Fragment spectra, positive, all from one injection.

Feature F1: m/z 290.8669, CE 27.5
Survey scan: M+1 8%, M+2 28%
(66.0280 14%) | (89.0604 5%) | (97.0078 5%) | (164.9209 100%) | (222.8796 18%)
Reads as inorganic or metal-containing ion. Estimated probability 0.80. Retention 3.2 min.

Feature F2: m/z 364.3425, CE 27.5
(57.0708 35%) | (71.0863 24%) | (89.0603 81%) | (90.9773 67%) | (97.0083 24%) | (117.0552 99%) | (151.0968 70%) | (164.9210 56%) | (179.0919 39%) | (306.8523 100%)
Best ion formula, uncertain: C20H46NO4+. Estimated probability 0.76. The spectrum may be mixed. Retention 3.2 min.
Fragment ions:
- 57.0708 C4H9+
- 71.0863 C5H11+
- 117.0552 C5H9O3+
- 151.0968 C6H15O4+

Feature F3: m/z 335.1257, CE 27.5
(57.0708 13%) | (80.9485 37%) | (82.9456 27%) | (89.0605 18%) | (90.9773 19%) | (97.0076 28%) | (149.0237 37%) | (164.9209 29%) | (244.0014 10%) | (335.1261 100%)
Composition C19H20NaO4+; not identified further. This ion alone may not settle the call. The spectrum may be mixed. Retention 3.2 min.

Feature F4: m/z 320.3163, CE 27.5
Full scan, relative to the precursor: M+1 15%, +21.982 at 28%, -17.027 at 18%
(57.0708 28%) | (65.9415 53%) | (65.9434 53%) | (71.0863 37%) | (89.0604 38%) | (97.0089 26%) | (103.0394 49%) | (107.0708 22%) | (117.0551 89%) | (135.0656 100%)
Best ion formula, uncertain: C18H42NO3+. This scan alone may not settle the call. Retention 3.2 min.

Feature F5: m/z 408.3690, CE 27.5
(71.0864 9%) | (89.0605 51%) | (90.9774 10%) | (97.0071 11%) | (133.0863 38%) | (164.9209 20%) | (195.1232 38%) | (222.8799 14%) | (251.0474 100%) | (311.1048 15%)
Best ion formula, uncertain: C22H50NO5+. Much of the strong signal is not assigned to this ion. The spectrum may be mixed. Retention 3.2 min.

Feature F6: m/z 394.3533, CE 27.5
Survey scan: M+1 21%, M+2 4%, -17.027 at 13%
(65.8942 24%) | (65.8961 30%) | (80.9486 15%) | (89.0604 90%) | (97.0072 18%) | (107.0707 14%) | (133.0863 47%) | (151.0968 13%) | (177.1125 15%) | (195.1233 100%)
Tentatively 2-[2-[2-(2-tridecoxyethoxy)ethoxy]ethoxy]ethanol, CCCCCCCCCCCCCOCCOCCOCCOCCO or a related isomer (C21H44O5, [M+NH4]+). Likely class: Organooxygen compounds. Estimated probability 0.50. Retention 3.2 min.
Fragment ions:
- 107.0707 C4H11O3+
- 151.0968 C6H15O4+
- 195.1233 C8H19O5+
Ranked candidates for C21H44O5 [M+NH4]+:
- 26% 2-[2-[2-(2-tridecoxyethoxy)ethoxy]ethoxy]ethanol, CCCCCCCCCCCCCOCCOCCOCCOCCO
- 4% CCCCCCCCCCCC(C)OCCOCCOCCOCCO (in silico)
- 70% something else

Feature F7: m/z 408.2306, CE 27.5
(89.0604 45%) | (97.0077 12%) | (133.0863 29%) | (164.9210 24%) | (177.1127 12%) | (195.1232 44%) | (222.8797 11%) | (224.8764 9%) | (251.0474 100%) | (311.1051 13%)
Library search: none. No formula scored well. By mass alone: 133.0863 C6H13O3+. Often a marker: 133.0863 (polyethylene glycol unit); isomers are possible. The spectrum may be mixed. Retention 3.2 min.

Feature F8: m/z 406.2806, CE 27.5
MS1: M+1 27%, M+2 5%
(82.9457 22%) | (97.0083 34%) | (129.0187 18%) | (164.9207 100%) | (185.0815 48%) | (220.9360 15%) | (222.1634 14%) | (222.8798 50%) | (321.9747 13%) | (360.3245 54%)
Best ion formula, uncertain: C20H40NO7+. This spectrum alone may not be enough to confirm it. Much of the strong signal is not assigned to this ion. Retention 3.2 min.

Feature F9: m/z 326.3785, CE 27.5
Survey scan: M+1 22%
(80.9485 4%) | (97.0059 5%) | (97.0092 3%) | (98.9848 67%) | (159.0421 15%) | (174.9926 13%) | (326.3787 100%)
Best ion formula, uncertain: C22H48N+. This spectrum alone may not be enough to confirm it. Retention 3.2 min.

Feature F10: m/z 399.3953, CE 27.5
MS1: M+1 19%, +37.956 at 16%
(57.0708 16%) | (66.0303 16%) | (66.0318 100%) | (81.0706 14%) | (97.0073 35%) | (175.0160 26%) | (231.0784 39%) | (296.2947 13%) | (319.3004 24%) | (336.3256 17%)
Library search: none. No formula scored well. Retention 3.2 min.

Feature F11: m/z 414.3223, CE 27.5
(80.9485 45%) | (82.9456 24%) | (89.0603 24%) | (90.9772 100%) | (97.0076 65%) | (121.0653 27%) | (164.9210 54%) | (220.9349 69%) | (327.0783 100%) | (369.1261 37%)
Best ion formula, uncertain: C23H44NO5+. Much of the strong signal is not assigned to this ion. The spectrum may be mixed. Retention 3.2 min.

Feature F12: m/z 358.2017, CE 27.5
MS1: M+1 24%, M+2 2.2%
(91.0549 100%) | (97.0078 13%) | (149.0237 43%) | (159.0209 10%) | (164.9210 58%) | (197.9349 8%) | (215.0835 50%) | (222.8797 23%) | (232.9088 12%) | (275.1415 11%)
Best ion formula, uncertain: C21H28NO4+. This spectrum alone may not be enough to confirm it. Much of the strong signal is not assigned to this ion. Retention 3.3 min.

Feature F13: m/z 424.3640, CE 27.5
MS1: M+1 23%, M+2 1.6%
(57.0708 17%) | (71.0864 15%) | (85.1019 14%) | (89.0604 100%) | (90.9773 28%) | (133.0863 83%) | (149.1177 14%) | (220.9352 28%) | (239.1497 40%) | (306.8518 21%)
Tentatively Laureth-5, CCCCCCCCCCCCOCCOCCOCCOCCOCCO or a related isomer (C22H46O6, [M+NH4]+). Likely class: Organooxygen compounds. Estimated probability 0.59. Retention 3.3 min.
Fragment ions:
- 57.0708 C4H9+
- 71.0864 C5H11+
- 85.1019 C6H13+
- 149.1177 C7H17O3+
- 239.1497 C10H23O6+
Ranked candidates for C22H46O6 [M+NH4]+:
- 59% Laureth-5, CCCCCCCCCCCCOCCOCCOCCOCCOCCO
- 11% CCCCCCCCCCC(C)OCCOCCOCCOCCOCCO
- 30% something else

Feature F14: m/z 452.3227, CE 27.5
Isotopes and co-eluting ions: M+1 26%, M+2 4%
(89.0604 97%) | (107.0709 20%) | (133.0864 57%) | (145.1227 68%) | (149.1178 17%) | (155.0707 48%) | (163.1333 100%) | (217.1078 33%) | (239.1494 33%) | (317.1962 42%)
[M+NH4]+ of C22H42O8, probably Bis[2-(2-butoxyethoxy)ethyl] hexandioate, CCCCOCCOCCOC(=O)CCCCC(=O)OCCOCCOCCCC. Estimated probability 0.71. Retention 3.3 min.
Fragment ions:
- 89.0604 C4H9O2+
- 107.0709 C4H11O3+
- 133.0864 C6H13O3+
- 145.1227 C8H17O2+ (piece *CCOCCOCCCC)
- 149.1178 C7H17O3+
- 155.0707 C8H11O3+
- 163.1333 C8H19O3+ (piece *OCCOCCOCCCC)
- 217.1078 C10H17O5+
- 239.1494 C10H23O6+
Ranked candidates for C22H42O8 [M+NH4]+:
- 71% Bis[2-(2-butoxyethoxy)ethyl] hexandioate, CCCCOCCOCCOC(=O)CCCCC(=O)OCCOCCOCCCC
- 29% something else

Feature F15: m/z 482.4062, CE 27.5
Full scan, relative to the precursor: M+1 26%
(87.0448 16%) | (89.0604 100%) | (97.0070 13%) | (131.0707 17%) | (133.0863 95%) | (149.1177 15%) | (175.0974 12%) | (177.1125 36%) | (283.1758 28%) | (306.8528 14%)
C25H56NO7+; most likely C25H52O7 as [M+NH4]+. No structure assigned. Likely class: Organooxygen compounds. Estimated probability 0.87. Retention 3.3 min.
Fragment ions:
- 87.0448 C4H7O2+
- 131.0707 C6H11O3+
- 149.1177 C7H17O3+
- 175.0974 C8H15O4+
- 283.1758 C12H27O7+
Ranked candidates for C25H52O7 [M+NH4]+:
- 27% CCCCCCCCCCCCCOCCOCCOCCOCCOCCOCCO
- 8% CCCCCCCCCCCC(C)OCCOCCOCCOCCOCCOCCO (in silico)
- 65% something else

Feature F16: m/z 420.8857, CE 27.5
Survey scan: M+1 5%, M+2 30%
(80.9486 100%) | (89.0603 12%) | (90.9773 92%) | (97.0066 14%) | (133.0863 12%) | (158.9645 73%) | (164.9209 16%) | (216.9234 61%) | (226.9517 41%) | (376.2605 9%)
Reads as inorganic or metal-containing ion. Estimated probability 0.80. Retention 3.3 min.

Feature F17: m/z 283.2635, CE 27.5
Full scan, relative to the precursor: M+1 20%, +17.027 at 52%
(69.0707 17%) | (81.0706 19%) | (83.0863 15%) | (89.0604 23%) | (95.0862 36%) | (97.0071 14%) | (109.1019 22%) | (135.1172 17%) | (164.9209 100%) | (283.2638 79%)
C18H35O2+; most likely C18H34O2 as [M+H]+. No structure assigned. Estimated probability 0.89. Retention 3.3 min.
Fragment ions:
- 69.0707 C5H9+
- 81.0706 C6H9+
- 83.0863 C6H11+
- 95.0862 C7H11+
- 109.1019 C8H13+
- 135.1172 C10H15+
- 283.2638 C18H35O2+ precursor

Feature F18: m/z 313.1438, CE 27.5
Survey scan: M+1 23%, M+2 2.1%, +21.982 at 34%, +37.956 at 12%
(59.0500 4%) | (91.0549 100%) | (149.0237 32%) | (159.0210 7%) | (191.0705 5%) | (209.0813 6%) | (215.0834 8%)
Likely Benzyl butyl phthalate, CCCCOC(=O)c1ccccc1C(=O)OCc1ccccc1 or a close isomer (C19H20O4, [M+H]+). Likely class: Benzene and substituted derivatives. Estimated probability 0.83. Retention 3.3 min.
Fragment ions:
- 59.0500 C3H7O+
- 91.0549 C7H7+
- 149.0237 C8H5O3+
- 191.0705 C11H11O3+
- 209.0813 C11H13O4+
Ranked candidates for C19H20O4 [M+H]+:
- 83% Benzyl butyl phthalate, CCCCOC(=O)c1ccccc1C(=O)OCc1ccccc1
- 17% something else

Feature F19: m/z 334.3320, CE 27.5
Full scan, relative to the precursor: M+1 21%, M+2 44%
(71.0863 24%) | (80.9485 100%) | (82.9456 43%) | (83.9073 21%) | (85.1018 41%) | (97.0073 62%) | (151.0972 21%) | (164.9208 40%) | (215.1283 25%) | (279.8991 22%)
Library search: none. No formula scored well. By mass alone: 85.1018 C6H13+. Retention 3.3 min.

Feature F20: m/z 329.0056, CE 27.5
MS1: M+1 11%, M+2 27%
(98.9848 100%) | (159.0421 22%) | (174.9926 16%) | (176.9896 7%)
Best ion formula, uncertain: C9H19Cl3O4P+. The selected precursor is its M+2 isotope peak. Retention 3.3 min.

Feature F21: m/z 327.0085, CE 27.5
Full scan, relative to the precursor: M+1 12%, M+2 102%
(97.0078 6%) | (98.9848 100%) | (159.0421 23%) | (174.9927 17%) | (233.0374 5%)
Best ion formula, uncertain: C9H19Cl3O4P+. Retention 3.3 min.

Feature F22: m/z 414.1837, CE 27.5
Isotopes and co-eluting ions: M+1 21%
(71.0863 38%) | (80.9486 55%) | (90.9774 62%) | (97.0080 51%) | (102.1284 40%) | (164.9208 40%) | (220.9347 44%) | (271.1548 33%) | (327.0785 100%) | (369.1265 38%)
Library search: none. No formula scored well. Losses from the precursor: C2H7N to 369.1265. By mass alone: 102.1284 C6H16N+. Retention 3.3 min.

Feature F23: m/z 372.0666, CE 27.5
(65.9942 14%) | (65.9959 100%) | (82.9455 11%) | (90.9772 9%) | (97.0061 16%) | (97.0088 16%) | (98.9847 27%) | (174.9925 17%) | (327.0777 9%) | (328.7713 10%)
Reads as inorganic or metal-containing ion. This scan alone may not settle the call. Estimated probability 0.78. The spectrum may be mixed. Retention 3.3 min.

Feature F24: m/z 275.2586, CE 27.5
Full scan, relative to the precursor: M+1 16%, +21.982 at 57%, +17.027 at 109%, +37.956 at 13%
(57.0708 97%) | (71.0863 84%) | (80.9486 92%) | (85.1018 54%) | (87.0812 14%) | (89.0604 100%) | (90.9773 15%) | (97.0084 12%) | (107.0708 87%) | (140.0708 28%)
Tentatively 2-(2-dodecoxyethoxy)ethanol, CCCCCCCCCCCCOCCOCCO or a related isomer (C16H34O3, [M+H]+). Likely class: Organooxygen compounds. Estimated probability 0.62. Retention 3.3 min.
Fragment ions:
- 57.0708 C4H9+
- 71.0863 C5H11+
- 85.1018 C6H13+
- 87.0812 C5H11O+
- 107.0708 C4H11O3+
Ranked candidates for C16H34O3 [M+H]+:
- 62% 2-(2-dodecoxyethoxy)ethanol, CCCCCCCCCCCCOCCOCCO
- 38% something else

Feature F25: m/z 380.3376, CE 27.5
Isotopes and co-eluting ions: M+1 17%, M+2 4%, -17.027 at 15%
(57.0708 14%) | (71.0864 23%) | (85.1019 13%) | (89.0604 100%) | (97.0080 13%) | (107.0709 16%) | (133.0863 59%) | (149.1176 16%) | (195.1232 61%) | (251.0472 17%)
Tentatively 3,6,9,12-Tetraoxatetracosan-1-ol, CCCCCCCCCCCCOCCOCCOCCOCCO or a related isomer (C20H42O5, [M+NH4]+). Likely class: Organooxygen compounds. Estimated probability 0.59. Retention 3.3 min.
Fragment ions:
- 57.0708 C4H9+
- 71.0864 C5H11+
- 85.1019 C6H13+
- 107.0709 C4H11O3+
- 149.1176 C7H17O3+
- 195.1232 C8H19O5+
Ranked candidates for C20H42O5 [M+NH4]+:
- 59% 3,6,9,12-Tetraoxatetracosan-1-ol, CCCCCCCCCCCCOCCOCCOCCOCCO
- 15% 2-[2-[2-(2-dodecan-2-yloxyethoxy)ethoxy]ethoxy]ethanol, CCCCCCCCCCC(C)OCCOCCOCCOCCO
- 26% something else

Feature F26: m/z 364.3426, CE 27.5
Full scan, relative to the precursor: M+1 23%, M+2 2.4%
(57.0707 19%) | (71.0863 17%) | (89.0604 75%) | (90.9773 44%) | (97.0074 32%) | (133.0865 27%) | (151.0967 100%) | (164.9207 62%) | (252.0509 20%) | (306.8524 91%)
Tentatively 2-[2-(2-tetradecoxyethoxy)ethoxy]ethanol, CCCCCCCCCCCCCCOCCOCCOCCO or a related isomer (C20H42O4, [M+NH4]+). Estimated probability 0.59. Retention 3.3 min.
Fragment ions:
- 57.0707 C4H9+
- 71.0863 C5H11+
- 151.0967 C6H15O4+
Ranked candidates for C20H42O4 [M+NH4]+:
- 59% 2-[2-(2-tetradecoxyethoxy)ethoxy]ethanol, CCCCCCCCCCCCCCOCCOCCOCCO
- 41% something else

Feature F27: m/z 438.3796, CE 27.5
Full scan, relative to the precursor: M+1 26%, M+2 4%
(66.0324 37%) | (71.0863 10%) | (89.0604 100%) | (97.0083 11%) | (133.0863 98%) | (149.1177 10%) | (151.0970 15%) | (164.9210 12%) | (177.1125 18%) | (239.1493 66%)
C23H52NO6+; most likely C23H48O6 as [M+NH4]+. No structure assigned. Likely class: Organooxygen compounds. Estimated probability 0.87. Retention 3.4 min.
Fragment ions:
- 71.0863 C5H11+
- 149.1177 C7H17O3+
- 151.0970 C6H15O4+
- 239.1493 C10H23O6+
Ranked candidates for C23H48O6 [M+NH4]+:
- 13% 2-[2-[2-[2-(2-tridecoxyethoxy)ethoxy]ethoxy]ethoxy]ethanol, CCCCCCCCCCCCCOCCOCCOCCOCCOCCO
- 8% CCCCCCCCCCCC(C)OCCOCCOCCOCCOCCO (in silico)
- 3% CCCCCCCC(CCCCC)OCCOCCOCCOCCOCCO
- 76% something else

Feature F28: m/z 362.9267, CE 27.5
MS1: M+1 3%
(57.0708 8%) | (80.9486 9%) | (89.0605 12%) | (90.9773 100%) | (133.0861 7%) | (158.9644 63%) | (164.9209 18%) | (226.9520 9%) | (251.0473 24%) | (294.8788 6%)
Reads as salt cluster ion (C5H5O10Na6+). Estimated probability 0.94. Retention 3.4 min.

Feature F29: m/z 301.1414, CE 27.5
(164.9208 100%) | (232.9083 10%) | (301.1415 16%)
Composition C16H22NaO4+; not identified further. This ion alone may not settle the call. Much of the strong signal is not assigned to this ion. The spectrum may be mixed. Retention 3.4 min.

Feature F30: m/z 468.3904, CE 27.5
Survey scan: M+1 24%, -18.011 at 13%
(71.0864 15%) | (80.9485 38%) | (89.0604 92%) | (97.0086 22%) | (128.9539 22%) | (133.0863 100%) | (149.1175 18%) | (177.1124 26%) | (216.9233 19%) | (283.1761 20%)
C24H54NO7+; most likely C24H50O7 as [M+NH4]+. No structure assigned. Likely class: Organooxygen compounds. Estimated probability 0.78. Retention 3.4 min.
Fragment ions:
- 71.0864 C5H11+
- 149.1175 C7H17O3+
- 283.1761 C12H27O7+
Ranked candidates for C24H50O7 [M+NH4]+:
- 19% Hexaethylene glycol monododecyl ether, CCCCCCCCCCCCOCCOCCOCCOCCOCCOCCO
- 81% something else

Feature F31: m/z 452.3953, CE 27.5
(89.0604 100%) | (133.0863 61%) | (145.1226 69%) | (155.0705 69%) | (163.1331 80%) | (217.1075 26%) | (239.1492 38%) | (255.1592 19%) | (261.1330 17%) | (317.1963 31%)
C24H54NO6+; most likely C24H50O6 as [M+NH4]+. No structure assigned. Estimated probability 0.79. The spectrum may be mixed. Retention 3.4 min.
Fragment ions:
- 145.1226 C8H17O2+
- 155.0705 C8H11O3+
- 163.1331 C8H19O3+
- 239.1492 C10H23O6+
Ranked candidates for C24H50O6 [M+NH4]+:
- 19% CCCCCCCCCCCCCCOCCOCCOCCOCCOCCO
- 9% CCCCCCCCCCOCCOCCOCCOCCOCCOCCCC
- 72% something else

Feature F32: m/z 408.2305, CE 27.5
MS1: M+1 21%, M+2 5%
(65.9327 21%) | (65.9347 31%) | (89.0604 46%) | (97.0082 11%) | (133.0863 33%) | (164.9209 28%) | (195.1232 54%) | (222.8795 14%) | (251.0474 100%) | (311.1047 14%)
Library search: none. No formula scored well. By mass alone: 133.0863 C6H13O3+, 89.0604 C4H9O2+. Often a marker: 133.0863 (polyethylene glycol unit), 89.0604 (polyethylene glycol unit); isomers are possible. Retention 3.4 min.

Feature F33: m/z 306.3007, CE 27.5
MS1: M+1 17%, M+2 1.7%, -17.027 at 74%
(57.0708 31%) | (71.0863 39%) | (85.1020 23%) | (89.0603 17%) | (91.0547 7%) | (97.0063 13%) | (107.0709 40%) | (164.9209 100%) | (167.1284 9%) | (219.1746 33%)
C17H40NO3+; most likely C17H36O3 as [M+NH4]+. No structure assigned. Estimated probability 0.82. Retention 3.4 min.
Fragment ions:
- 57.0708 C4H9+
- 71.0863 C5H11+
- 85.1020 C6H13+
- 107.0709 C4H11O3+
Ranked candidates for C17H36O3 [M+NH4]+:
- 22% 2-(2-tridecoxyethoxy)ethanol, CCCCCCCCCCCCCOCCOCCO
- 4% 2-[2-(11-methyldodecoxy)ethoxy]ethanol, CC(C)CCCCCCCCCCOCCOCCO
- 74% something else

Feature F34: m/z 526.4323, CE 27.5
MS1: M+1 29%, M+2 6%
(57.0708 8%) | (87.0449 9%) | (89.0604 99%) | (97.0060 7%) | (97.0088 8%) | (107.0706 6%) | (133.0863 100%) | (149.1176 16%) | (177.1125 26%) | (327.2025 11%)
C27H60NO8+; most likely C27H56O8 as [M+NH4]+. No structure assigned. Likely class: Organooxygen compounds. Estimated probability 0.89. Retention 3.4 min.
Fragment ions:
- 57.0708 C4H9+
- 87.0449 C4H7O2+
- 107.0706 C4H11O3+
- 149.1176 C7H17O3+
- 327.2025 C14H31O8+
Ranked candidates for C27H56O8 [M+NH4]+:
- 27% CCCCCCCCCCCCCOCCOCCOCCOCCOCCOCCOCCO
- 7% CC(C)CCCCCCCCCCOCCOCCOCCOCCOCCOCCOCCO
- 4% CCCCCCCCCCCC(C)OCCOCCOCCOCCOCCOCCOCCO (in silico)
- 62% something else

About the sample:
Instrument: Thermo Q Exactive Orbitrap
Study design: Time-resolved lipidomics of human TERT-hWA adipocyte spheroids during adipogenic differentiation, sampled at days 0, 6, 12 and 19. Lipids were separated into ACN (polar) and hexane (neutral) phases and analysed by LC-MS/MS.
Run type: blank
Method: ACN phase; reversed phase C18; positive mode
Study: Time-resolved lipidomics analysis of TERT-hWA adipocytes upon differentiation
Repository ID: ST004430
